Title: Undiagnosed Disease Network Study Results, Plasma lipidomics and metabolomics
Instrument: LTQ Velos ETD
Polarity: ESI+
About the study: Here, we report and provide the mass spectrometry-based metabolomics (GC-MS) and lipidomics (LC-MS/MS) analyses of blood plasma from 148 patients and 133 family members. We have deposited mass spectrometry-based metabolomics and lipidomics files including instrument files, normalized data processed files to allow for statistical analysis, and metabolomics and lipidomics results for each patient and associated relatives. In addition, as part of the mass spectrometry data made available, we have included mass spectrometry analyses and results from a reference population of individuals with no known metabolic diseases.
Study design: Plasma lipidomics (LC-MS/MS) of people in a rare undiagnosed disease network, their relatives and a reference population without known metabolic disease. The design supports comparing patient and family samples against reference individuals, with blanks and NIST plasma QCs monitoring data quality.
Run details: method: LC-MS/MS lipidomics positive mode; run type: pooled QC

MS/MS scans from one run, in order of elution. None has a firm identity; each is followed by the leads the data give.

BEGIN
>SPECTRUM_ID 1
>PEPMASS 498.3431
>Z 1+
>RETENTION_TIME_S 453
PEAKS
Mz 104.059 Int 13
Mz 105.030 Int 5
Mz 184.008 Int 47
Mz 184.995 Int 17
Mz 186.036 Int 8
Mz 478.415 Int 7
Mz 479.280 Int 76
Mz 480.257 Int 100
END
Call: Tentative composition C27H48NO7+. A better scan would help confirm this. Much of the strong signal is not assigned to this ion.

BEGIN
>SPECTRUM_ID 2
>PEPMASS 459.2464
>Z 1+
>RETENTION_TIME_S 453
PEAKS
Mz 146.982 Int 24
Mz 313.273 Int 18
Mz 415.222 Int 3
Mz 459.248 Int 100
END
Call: [M+Na]+ of C21H41O7P; a weak lead is C=COP(=O)(O)OCC(O)COC(=O)CCCCCCCCCCCCCCC or something close to it. Estimated probability 0.51.
Peaks:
146.982 C2H5NaO4P+
313.273 C19H37O3+
459.248 precursor
Ranked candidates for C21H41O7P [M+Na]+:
C=COP(=O)(O)OCC(O)COC(=O)CCCCCCCCCCCCCCC, p=0.25
CCCCCCCCCCCCCCCC(=O)OCC(O)COP1(=O)OCCO1 (in silico), p=0.10
not listed, p=0.65

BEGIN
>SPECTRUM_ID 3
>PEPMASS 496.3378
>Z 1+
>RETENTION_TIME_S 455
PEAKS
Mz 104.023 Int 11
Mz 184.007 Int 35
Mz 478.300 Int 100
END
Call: Tentative composition C24H51NO7P+. Possibly formed in the source. Much of the strong signal is not assigned to this ion.

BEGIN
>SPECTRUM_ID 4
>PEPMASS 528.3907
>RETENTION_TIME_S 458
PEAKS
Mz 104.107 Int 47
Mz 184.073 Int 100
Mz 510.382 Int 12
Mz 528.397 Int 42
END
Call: Precursor loses H2O to 510.382. By mass alone: 104.107 C5H14NO+. Formula candidates: C28H55N3O4P+ (77% of fragment height).

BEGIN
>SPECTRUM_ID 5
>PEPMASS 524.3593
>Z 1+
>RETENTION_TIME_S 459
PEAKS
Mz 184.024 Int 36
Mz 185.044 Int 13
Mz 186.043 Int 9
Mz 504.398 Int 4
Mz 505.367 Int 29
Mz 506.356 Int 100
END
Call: Composition C26H53NO7P+; not identified further. The selected precursor is its M+2 isotope peak.

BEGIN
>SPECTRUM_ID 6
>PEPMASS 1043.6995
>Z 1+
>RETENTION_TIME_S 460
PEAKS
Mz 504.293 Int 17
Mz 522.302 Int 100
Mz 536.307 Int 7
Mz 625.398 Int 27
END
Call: Composition C52H105N2O14P2+; not identified further. A better scan would help confirm this. Much of the strong signal is not assigned to this ion.

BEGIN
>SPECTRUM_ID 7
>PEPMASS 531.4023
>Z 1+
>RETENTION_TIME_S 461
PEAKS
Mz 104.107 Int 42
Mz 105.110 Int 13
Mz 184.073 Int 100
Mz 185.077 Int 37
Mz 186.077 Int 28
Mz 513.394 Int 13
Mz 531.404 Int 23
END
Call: Precursor loses H2O to 513.394. By mass alone: 104.107 C5H14NO+.

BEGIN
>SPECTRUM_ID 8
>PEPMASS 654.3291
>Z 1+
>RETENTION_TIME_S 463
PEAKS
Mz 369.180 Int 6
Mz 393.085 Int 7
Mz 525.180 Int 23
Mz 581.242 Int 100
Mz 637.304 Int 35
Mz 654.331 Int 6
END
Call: Tentative composition C33H54NO8P2+. Estimated probability 0.58.
Peaks:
393.085 C15H23O8P2+
525.180 C25H35O8P2+
581.242 C29H43O8P2+ (loss of C4H11N)
637.304 C33H51O8P2+ (loss of NH3)
654.331 precursor
Ranked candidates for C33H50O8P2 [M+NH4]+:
CC(C)(C)c1ccc(OP2(=O)OCC3(CO2)COP(=O)(Oc2ccc(C(C)(C)C)cc2C(C)(C)C)OC3)c(C(C)(C)C)c1, p=0.33
not listed, p=0.67

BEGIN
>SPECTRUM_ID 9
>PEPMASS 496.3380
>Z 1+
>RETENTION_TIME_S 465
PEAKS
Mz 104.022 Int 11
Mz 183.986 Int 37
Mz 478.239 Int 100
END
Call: Composition C24H51NO7P+; not identified further. A better scan would help confirm this. Much of the strong signal is not assigned to this ion.

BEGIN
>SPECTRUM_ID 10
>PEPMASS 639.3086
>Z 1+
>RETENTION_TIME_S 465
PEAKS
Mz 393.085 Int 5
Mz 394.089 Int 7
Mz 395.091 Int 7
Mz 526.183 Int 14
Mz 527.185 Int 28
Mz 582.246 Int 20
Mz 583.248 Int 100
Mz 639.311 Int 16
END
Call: Precursor loses C4H8 to 583.248. Formula candidates: C31H47N2O12+ (67% of fragment height).

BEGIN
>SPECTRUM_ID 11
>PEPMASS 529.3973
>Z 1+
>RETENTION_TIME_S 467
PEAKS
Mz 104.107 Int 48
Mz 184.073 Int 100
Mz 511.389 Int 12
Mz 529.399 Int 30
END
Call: Precursor loses H2O to 511.389. By mass alone: 104.107 C5H14NO+. Formula candidates: C25H58N2O7P+ (100% of fragment height).

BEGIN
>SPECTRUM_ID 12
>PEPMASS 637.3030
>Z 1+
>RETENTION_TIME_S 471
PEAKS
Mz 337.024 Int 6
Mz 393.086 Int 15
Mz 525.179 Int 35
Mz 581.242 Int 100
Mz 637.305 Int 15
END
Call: Tentative composition C33H51O8P2+. This ion alone may not settle the call. Estimated probability 0.69.
Peaks:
337.024 C11H15O8P2+
393.086 C15H23O8P2+
525.179 C25H35O8P2+
581.242 C29H43O8P2+ (loss of C4H8)
637.305 precursor

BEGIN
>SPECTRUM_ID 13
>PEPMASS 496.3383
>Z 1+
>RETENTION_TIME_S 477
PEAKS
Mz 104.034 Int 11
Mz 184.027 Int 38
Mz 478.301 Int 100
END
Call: Composition C24H51NO7P+; not identified further. A better scan would help confirm this.

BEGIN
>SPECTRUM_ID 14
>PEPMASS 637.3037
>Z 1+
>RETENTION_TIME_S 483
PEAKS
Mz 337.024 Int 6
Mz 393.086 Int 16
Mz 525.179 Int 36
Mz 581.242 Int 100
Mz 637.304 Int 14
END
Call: Tentative composition C33H51O8P2+. This ion alone may not settle the call. Estimated probability 0.69.
Peaks:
337.024 C11H15O8P2+
393.086 C15H23O8P2+
525.179 C25H35O8P2+
581.242 C29H43O8P2+ (loss of C4H8)
637.304 precursor

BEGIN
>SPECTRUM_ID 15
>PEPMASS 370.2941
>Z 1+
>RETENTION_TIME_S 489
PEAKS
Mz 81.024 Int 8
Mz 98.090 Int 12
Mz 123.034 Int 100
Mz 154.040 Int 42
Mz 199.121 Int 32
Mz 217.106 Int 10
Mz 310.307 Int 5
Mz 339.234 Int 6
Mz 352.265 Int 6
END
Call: Tentative composition C21H40NO4+. A better scan would help confirm this.

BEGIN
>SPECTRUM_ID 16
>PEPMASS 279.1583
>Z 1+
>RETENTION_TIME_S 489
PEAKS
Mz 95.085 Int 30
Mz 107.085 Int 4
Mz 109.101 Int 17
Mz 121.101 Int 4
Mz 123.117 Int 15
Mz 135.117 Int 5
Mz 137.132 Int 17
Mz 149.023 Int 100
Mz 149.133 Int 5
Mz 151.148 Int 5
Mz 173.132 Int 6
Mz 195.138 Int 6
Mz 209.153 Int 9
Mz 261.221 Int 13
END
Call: C16H23O4+; most likely C16H22O4 as [M+H]+. No structure assigned. Estimated probability 0.98.
Peaks:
95.085 C7H11+
107.085 C8H11+
109.101 C8H13+
121.101 C9H13+
123.117 C9H15+
135.117 C10H15+
137.132 C10H17+
149.023 C8H5O3+
149.133 C11H17+
151.148 C11H19+
173.132 C13H17+
195.138 C12H19O2+ (loss of C4H4O2)
209.153 C13H21O2+ (loss of C3H2O2)
Ranked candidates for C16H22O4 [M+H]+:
Dibutyl phthalate, CCCCOC(=O)c1ccccc1C(=O)OCCCC, p=0.30
Diisobutyl phthalate, CC(C)COC(=O)c1ccccc1C(=O)OCC(C)C, p=0.10
MEHP, CCCCC(CC)COC(=O)c1ccccc1C(=O)O, p=0.04
not listed, p=0.56

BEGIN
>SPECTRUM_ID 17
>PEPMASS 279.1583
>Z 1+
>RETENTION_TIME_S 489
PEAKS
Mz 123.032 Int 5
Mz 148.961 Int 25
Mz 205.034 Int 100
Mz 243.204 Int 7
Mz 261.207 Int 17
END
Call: Composition C16H23O4+; not identified further. A better scan would help confirm this. Much of the strong signal is not assigned to this ion.

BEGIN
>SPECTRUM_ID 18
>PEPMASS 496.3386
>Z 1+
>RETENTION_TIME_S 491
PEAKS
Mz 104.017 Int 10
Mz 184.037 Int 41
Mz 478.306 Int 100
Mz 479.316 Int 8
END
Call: Composition C24H51NO7P+; not identified further. A better scan would help confirm this. Estimated probability 0.97.
Peaks:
184.037 C4H11NO5P+

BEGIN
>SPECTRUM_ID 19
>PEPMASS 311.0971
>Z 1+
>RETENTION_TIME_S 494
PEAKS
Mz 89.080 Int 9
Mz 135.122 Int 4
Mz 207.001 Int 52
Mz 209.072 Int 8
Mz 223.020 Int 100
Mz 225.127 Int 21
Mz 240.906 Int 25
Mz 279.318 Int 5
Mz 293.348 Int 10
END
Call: Likely siloxane background ion. A better scan would help confirm this. Estimated probability 0.93.

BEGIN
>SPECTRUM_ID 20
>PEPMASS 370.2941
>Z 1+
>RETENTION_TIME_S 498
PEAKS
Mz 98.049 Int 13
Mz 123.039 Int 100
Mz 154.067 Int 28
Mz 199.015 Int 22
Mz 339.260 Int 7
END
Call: Tentative composition C21H40NO4+. Much of the strong signal is not assigned to this ion.

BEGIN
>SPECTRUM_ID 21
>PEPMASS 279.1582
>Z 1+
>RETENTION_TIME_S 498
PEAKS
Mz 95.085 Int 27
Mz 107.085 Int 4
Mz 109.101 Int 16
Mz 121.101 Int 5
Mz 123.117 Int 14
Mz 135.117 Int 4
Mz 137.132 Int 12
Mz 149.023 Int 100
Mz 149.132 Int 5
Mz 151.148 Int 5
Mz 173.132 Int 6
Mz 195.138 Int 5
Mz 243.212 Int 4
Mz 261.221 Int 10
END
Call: C16H23O4+; most likely C16H22O4 as [M+H]+. No structure assigned. Likely class: Benzene and substituted derivatives. Estimated probability 0.99.
Peaks:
95.085 C7H11+
107.085 C8H11+
109.101 C8H13+
121.101 C9H13+
123.117 C9H15+
135.117 C10H15+
137.132 C10H17+
149.023 C8H5O3+
149.132 C11H17+
151.148 C11H19+
173.132 C13H17+
195.138 C12H19O2+ (loss of C4H4O2)
Ranked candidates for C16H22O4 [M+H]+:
Dibutyl phthalate, CCCCOC(=O)c1ccccc1C(=O)OCCCC, p=0.30
Diisobutyl phthalate, CC(C)COC(=O)c1ccccc1C(=O)OCC(C)C, p=0.10
MEHP, CCCCC(CC)COC(=O)c1ccccc1C(=O)O, p=0.04
not listed, p=0.56

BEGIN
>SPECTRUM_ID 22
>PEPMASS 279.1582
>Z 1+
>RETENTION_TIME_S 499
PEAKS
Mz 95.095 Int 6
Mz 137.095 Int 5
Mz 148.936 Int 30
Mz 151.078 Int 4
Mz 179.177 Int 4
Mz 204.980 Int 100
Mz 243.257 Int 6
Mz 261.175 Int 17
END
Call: Composition C16H23O4+; not identified further. A better scan would help confirm this. Much of the strong signal is not assigned to this ion.

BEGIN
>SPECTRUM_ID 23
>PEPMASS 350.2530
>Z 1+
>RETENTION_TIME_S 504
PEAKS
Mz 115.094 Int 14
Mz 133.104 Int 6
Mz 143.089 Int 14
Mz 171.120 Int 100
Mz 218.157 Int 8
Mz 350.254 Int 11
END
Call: Formula candidates: C18H40NOS2+ (82% of fragment height).

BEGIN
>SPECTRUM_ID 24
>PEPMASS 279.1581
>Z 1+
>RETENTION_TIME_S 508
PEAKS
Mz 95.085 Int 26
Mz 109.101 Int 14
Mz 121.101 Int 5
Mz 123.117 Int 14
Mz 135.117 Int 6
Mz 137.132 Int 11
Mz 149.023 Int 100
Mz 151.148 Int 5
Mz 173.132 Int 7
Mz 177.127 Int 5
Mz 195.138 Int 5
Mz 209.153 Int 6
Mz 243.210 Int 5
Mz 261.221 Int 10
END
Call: C16H23O4+; most likely C16H22O4 as [M+H]+. No structure assigned. Estimated probability 0.99.
Peaks:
95.085 C7H11+
109.101 C8H13+
121.101 C9H13+
123.117 C9H15+
135.117 C10H15+
137.132 C10H17+
149.023 C8H5O3+
151.148 C11H19+
173.132 C13H17+
177.127 C12H17O+
195.138 C12H19O2+ (loss of C4H4O2)
209.153 C13H21O2+ (loss of C3H2O2)
Ranked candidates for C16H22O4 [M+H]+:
Dibutyl phthalate, CCCCOC(=O)c1ccccc1C(=O)OCCCC, p=0.30
Diisobutyl phthalate, CC(C)COC(=O)c1ccccc1C(=O)OCC(C)C, p=0.10
MEHP, CCCCC(CC)COC(=O)c1ccccc1C(=O)O, p=0.04
not listed, p=0.56

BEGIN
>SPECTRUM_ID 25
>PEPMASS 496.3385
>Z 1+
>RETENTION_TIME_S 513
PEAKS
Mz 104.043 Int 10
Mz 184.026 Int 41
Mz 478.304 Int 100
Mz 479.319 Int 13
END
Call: Composition C24H51NO7P+; not identified further. A better scan would help confirm this. Estimated probability 0.97.

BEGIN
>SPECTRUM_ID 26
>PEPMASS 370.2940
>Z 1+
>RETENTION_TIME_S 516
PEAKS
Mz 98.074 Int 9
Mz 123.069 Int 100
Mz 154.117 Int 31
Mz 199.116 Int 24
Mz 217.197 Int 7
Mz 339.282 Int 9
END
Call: Tentative composition C21H40NO4+. A better scan would help confirm this.

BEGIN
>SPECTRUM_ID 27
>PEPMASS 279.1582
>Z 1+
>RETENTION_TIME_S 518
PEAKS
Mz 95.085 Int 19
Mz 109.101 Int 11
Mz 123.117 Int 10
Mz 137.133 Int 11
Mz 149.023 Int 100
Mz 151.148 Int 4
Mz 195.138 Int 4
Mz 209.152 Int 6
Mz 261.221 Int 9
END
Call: C16H23O4+; most likely C16H22O4 as [M+H]+. No structure assigned. Estimated probability 0.93.
Peaks:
95.085 C7H11+
109.101 C8H13+
123.117 C9H15+
137.133 C10H17+
149.023 C8H5O3+
151.148 C11H19+
195.138 C12H19O2+ (loss of C4H4O2)
209.152 C13H21O2+ (loss of C3H2O2)
Ranked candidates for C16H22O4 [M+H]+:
Dibutyl phthalate, CCCCOC(=O)c1ccccc1C(=O)OCCCC, p=0.30
Diisobutyl phthalate, CC(C)COC(=O)c1ccccc1C(=O)OCC(C)C, p=0.07
MEHP, CCCCC(CC)COC(=O)c1ccccc1C(=O)O, p=0.05
not listed, p=0.58

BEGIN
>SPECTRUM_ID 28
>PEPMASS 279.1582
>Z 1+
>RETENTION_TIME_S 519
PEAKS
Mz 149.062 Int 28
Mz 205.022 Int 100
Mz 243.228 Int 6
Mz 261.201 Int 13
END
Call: Composition C16H23O4+; not identified further. A better scan would help confirm this. Much of the strong signal is not assigned to this ion.

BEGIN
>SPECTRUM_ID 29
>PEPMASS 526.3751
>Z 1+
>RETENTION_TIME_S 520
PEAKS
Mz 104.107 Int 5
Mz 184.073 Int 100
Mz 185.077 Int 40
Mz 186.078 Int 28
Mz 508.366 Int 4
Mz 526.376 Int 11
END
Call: Composition C26H55NO7P+; not identified further. Likely class: Glycerophospholipids. The selected precursor is its M+2 isotope peak. Estimated probability 0.94.
